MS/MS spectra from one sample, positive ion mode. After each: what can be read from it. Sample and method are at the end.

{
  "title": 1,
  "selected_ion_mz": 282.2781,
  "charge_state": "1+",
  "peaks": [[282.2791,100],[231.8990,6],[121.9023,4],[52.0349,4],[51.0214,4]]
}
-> Tentative composition C18H36NO+. Possibly formed in the source. RT = 11.2 min

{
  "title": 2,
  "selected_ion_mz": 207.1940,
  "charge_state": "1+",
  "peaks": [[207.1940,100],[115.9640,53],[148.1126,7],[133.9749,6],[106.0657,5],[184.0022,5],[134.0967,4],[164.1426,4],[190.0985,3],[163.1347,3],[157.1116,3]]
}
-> No confident formula. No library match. RT = 10.8 min

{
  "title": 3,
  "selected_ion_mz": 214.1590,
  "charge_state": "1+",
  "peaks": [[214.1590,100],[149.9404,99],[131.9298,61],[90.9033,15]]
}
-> Reads as inorganic or metal-containing ion. RT = 11.2 min

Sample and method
MS platform: Q Exactive
This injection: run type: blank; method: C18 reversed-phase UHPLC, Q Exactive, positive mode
Data set: SEED - Rat Cecum
Accession: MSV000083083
